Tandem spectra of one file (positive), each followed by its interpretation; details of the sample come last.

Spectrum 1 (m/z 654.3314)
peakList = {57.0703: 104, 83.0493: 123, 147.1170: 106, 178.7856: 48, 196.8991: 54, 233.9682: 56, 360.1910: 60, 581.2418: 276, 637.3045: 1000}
Tentative composition C33H54NO8P2+. Estimated probability 0.79. Eluted at 19.5 min.
Peak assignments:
637.3045 C33H51O8P2+
147.1170 C11H15+
83.0493 C5H7O+
57.0703 C4H9+
Candidates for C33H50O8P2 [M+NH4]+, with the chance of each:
CC(C)(C)c1ccc(OP2(=O)OCC3(CO2)COP(=O)(Oc2ccc(C(C)(C)C)cc2C(C)(C)C)OC3)c(C(C)(C)C)c1 0.51
not listed 0.49

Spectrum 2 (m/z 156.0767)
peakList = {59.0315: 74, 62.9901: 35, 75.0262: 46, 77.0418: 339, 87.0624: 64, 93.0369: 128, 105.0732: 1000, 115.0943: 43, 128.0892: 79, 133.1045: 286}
Tentative composition C6H10N3O2+. A better scan would help confirm this. Some main peaks are unassigned, so the spectrum may be mixed. Eluted at 19.6 min.

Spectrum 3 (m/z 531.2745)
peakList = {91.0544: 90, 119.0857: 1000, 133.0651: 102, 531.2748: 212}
Tentative composition C33H39O6+. Another ion of the same compound would help confirm this. Estimated probability 0.80. Eluted at 19.6 min.
Peak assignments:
531.2748 C33H39O6+ (precursor)
133.0651 C9H9O+
119.0857 C9H11+
91.0544 C7H7+

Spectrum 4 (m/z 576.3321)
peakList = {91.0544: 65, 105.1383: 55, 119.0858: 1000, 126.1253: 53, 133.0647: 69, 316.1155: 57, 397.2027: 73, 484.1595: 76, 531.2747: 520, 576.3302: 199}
Tentative composition C35H46NO6+. A better scan would help confirm this. Estimated probability 0.88. Eluted at 19.6 min.
Peak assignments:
576.3302 C35H46NO6+ (precursor)
531.2747 C33H39O6+
397.2027 C24H29O5+
133.0647 C9H9O+
119.0858 C9H11+
91.0544 C7H7+

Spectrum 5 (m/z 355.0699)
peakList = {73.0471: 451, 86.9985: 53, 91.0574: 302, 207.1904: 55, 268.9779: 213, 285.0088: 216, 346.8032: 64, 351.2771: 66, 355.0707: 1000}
Likely siloxane background ion. Estimated probability 0.95. Eluted at 19.6 min.

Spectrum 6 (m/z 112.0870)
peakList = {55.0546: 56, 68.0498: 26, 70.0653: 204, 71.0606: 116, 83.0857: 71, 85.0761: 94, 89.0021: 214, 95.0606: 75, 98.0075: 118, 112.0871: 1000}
Composition C5H10N3+; not identified further. Class: Azoles. Estimated probability 1.00. Eluted at 19.6 min.
Peak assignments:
112.0871 C5H10N3+ (precursor)
95.0606 C5H7N2+
85.0761 C4H9N2+
71.0606 C3H7N2+
70.0653 C4H8N+
68.0498 C4H6N+
55.0546 C4H7+

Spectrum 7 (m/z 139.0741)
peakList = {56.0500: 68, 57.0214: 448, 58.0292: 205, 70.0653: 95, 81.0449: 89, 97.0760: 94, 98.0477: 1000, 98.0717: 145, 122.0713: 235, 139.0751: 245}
Low-mass fragments fit 122.0713 C6H8N3+, 98.0717 C4H8N3+, 97.0760 C5H9N2+, 81.0449 C4H5N2+, 70.0653 C4H8N+. Eluted at 19.7 min.

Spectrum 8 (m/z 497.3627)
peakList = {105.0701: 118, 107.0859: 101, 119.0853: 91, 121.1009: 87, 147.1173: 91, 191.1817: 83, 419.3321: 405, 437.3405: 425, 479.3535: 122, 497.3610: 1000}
Composition C32H49O4+; not identified further. Class: Prenol lipids. Estimated probability 1.00. Eluted at 19.7 min.
Peak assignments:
497.3610 C32H49O4+ (precursor)
479.3535 C32H47O3+
419.3321 C30H43O+
147.1173 C11H15+
121.1009 C9H13+
119.0853 C9H11+
107.0859 C8H11+
105.0701 C8H9+

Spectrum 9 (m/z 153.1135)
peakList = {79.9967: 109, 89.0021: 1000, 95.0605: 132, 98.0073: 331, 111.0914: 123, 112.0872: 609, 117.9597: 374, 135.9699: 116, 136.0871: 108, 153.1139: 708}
Composition C7H13N4+; not identified further. A better scan would help confirm this. Some main peaks are unassigned, so the spectrum may be mixed. Eluted at 19.9 min.

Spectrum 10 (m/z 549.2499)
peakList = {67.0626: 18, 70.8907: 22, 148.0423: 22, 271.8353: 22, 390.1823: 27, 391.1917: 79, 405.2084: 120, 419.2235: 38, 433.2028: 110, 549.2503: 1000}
Tentative composition C33H33N4O4+. Estimated probability 0.61. Eluted at 20.0 min.
Peak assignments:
549.2503 C33H33N4O4+ (precursor)
433.2028 C28H25N4O+
405.2084 C27H25N4+
390.1823 C23H24N3O3+

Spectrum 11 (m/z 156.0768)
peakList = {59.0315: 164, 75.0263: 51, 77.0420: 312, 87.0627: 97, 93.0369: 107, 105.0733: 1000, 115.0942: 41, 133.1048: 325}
Tentative composition C6H10N3O2+. Some main peaks are unassigned, so the spectrum may be mixed. Eluted at 20.0 min.

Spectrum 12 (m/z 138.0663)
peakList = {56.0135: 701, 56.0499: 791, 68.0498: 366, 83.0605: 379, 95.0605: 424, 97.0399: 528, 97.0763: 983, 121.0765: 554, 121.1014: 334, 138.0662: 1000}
Tentative composition C6H8N3O+. Estimated probability 0.81. Eluted at 20.1 min.
Peak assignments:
138.0662 C6H8N3O+ (precursor)
97.0399 C4H5N2O+
95.0605 C5H7N2+
83.0605 C4H7N2+
68.0498 C4H6N+
56.0499 C3H6N+
56.0135 C2H2NO+

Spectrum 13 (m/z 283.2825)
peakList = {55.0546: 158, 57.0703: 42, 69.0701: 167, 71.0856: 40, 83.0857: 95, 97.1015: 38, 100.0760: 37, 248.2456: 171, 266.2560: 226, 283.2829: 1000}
Neutral losses: NH3 to 266.2560, H2O + NH3 to 248.2456. Low-mass fragments fit 83.0857 C6H11+, 71.0856 C5H11+, 69.0701 C5H9+, 57.0703 C4H9+, 55.0546 C4H7+. Eluted at 20.1 min.

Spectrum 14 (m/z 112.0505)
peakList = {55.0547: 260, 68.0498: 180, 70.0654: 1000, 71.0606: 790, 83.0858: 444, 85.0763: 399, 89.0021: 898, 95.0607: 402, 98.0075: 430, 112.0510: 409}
Tentative composition C4H6N3O+. Eluted at 20.2 min.

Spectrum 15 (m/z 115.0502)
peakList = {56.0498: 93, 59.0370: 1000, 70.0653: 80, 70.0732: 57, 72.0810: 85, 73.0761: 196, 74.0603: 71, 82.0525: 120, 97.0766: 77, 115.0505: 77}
Tentative composition C4H7N2O2+. Estimated probability 0.62. Eluted at 20.2 min.
Peak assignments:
115.0505 C4H7N2O2+ (precursor)
56.0498 C3H6N+

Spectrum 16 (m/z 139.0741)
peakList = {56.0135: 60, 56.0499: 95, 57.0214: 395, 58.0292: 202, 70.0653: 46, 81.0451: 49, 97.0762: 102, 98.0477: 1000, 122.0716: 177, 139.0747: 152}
Low-mass fragments fit 122.0716 C6H8N3+, 97.0762 C5H9N2+. Eluted at 20.3 min.

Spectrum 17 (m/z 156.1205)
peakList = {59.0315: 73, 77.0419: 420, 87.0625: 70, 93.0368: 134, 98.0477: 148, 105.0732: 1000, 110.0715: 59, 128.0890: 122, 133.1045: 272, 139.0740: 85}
Neutral losses: C2H4 to 128.0890. Eluted at 20.4 min.

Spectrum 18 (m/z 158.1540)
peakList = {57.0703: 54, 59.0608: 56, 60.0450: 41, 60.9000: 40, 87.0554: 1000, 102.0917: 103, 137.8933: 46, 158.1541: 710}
C9H20NO+; most likely C9H19NO as [M+H]+. No structure assigned. Eluted at 20.6 min.

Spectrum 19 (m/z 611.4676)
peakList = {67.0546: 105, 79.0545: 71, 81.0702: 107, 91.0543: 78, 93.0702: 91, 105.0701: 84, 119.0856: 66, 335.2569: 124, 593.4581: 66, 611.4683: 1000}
Composition C39H63O5+; not identified further. Estimated probability 0.99. Eluted at 20.6 min.
Peak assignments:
611.4683 C39H63O5+ (precursor)
593.4581 C39H61O4+
119.0856 C9H11+
105.0701 C8H9+
93.0702 C7H9+
91.0543 C7H7+
81.0702 C6H9+
79.0545 C6H7+
67.0546 C5H7+

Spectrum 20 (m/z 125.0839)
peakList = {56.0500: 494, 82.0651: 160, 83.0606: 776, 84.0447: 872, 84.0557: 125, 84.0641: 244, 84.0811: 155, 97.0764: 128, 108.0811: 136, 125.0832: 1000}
Low-mass fragments fit 108.0811 C7H10N+, 97.0764 C5H9N2+, 84.0811 C5H10N+, 84.0557 C3H6N3+, 84.0447 C4H6NO+, 83.0606 C4H7N2+, 82.0651 C5H8N+, 56.0500 C3H6N+. Often a marker: 84.0811 (lysine or pipecolate immonium), 84.0447 (glutamate or glutamine fragment); isomers are possible. Eluted at 20.6 min.

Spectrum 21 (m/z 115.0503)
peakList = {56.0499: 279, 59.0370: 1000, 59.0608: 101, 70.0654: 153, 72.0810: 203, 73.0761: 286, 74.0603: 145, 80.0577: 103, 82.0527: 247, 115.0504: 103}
Tentative composition C4H7N2O2+. Estimated probability 0.62. Eluted at 20.7 min.
Peak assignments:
115.0504 C4H7N2O2+ (precursor)
59.0608 C2H7N2+
56.0499 C3H6N+

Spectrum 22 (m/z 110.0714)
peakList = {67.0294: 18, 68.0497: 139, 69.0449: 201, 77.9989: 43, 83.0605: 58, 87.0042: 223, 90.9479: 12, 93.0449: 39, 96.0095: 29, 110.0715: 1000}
Composition C5H8N3+; not identified further. Estimated probability 1.00. Eluted at 20.8 min.
Peak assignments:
110.0715 C5H8N3+ (precursor)
93.0449 C5H5N2+
83.0605 C4H7N2+
69.0449 C3H5N2+
68.0497 C4H6N+
67.0294 C3H3N2+

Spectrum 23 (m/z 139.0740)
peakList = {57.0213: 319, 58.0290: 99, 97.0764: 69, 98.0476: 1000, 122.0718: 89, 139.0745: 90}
Low-mass fragments fit 122.0718 C6H8N3+, 97.0764 C5H9N2+. Eluted at 20.8 min.

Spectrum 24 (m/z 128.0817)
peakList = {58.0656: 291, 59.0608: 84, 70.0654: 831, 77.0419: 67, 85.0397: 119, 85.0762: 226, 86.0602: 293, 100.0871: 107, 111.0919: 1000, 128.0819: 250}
Tentative composition C5H10N3O+. Estimated probability 0.80. Eluted at 20.9 min.
Peak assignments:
128.0819 C5H10N3O+ (precursor)
100.0871 C4H10N3+
86.0602 C4H8NO+
85.0762 C4H9N2+
85.0397 C3H5N2O+
70.0654 C4H8N+
59.0608 C2H7N2+
58.0656 C3H8N+

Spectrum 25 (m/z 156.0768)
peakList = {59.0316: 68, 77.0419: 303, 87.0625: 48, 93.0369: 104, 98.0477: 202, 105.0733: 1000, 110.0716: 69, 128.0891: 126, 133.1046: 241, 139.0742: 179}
Tentative composition C6H10N3O2+. A better scan would help confirm this. Some main peaks are unassigned, so the spectrum may be mixed. Eluted at 20.9 min.

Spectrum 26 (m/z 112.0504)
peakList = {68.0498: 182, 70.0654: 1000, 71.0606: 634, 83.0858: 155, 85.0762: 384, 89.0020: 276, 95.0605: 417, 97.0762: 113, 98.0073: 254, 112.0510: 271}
Tentative composition C4H6N3O+. Eluted at 21.0 min.

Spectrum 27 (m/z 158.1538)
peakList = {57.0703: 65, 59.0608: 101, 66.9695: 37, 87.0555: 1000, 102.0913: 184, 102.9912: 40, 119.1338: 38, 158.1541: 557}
C9H20NO+; most likely C9H19NO as [M+H]+. No structure assigned. Some main peaks are unassigned, so the spectrum may be mixed. Eluted at 21.2 min.

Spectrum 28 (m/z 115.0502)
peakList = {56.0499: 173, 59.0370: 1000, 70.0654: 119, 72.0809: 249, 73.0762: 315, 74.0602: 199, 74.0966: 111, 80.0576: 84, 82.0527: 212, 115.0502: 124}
Tentative composition C4H7N2O2+. Eluted at 21.3 min.

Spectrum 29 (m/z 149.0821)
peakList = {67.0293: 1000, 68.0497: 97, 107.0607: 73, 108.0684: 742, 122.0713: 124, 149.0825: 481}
C7H9N4+; most likely C7H8N4 as [M+H]+. No structure assigned. Estimated probability 0.88. Eluted at 21.3 min.
Peak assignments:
149.0825 C7H9N4+ (precursor)
122.0713 C6H8N3+
108.0684 C6H8N2+•
107.0607 C6H7N2+
68.0497 C4H6N+
67.0293 C3H3N2+
Candidates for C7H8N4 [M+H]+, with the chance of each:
(2,6-dimethylpyrimidin-4-yl)cyanamide, Cc1cc(NC#N)nc(C)n1 0.15
5,7-dimethyl-[1,2,4]triazolo[1,5-a]pyrimidine, Cc1cc(C)n2ncnc2n1 0.10
5,7-dimethyl-[1,2,4]triazolo[4,3-c]pyrimidine, Cc1cc2nncn2c(C)n1 0.05
5,7-Dimethyl-[1,2,4]triazolo[4,3-a]pyrimidine, Cc1cc(C)n2cnnc2n1 0.03
not listed 0.67

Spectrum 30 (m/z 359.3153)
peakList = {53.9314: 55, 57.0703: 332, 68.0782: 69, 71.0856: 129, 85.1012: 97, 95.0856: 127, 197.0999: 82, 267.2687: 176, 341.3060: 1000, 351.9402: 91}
Probably MG 18:0, C21H42O4, as [M+H]+. Estimated probability 0.72. Eluted at 21.3 min.
Peak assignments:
341.3060 C21H41O3+
267.2687 C18H35O+
95.0856 C7H11+
85.1012 C6H13+
71.0856 C5H11+
57.0703 C4H9+

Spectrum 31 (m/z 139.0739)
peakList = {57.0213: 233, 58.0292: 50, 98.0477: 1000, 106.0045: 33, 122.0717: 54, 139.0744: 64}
Low-mass fragments fit 122.0717 C6H8N3+. Eluted at 21.4 min.

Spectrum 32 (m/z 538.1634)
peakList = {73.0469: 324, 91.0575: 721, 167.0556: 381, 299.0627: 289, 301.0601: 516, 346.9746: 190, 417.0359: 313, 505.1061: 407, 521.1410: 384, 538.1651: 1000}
Unknown. Eluted at 21.4 min.

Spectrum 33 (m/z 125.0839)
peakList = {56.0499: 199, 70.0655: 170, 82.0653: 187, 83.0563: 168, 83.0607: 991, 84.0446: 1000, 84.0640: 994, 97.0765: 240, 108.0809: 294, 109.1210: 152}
Low-mass fragments fit 108.0809 C7H10N+, 97.0765 C5H9N2+, 84.0446 C4H6NO+, 83.0607 C4H7N2+, 82.0653 C5H8N+, 70.0655 C4H8N+, 56.0499 C3H6N+. Often a marker: 84.0446 (glutamate or glutamine fragment), 70.0655 (proline immonium); isomers are possible. Eluted at 21.4 min.

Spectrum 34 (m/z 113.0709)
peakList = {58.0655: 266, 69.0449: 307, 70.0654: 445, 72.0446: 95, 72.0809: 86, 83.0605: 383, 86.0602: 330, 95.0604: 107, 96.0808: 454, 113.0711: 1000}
C5H9N2O+; most likely C5H8N2O as [M+H]+. No structure assigned. Estimated probability 0.83. Eluted at 21.5 min.
Peak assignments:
113.0711 C5H9N2O+ (precursor)
95.0604 C5H7N2+
86.0602 C4H8NO+
83.0605 C4H7N2+
72.0446 C3H6NO+
70.0654 C4H8N+
69.0449 C3H5N2+
58.0655 C3H8N+

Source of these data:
Species: Camellia sinensis
Instrument: Thermo Q-Exactive Focus
Study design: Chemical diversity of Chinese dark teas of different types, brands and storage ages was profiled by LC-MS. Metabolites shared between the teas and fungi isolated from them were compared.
Factory: Hunan Baishaxi Tea Factory Co. Ltd
Material: dark tea leaves
Treatment: Huazhuan brick tea
Time: 1 years storage
Data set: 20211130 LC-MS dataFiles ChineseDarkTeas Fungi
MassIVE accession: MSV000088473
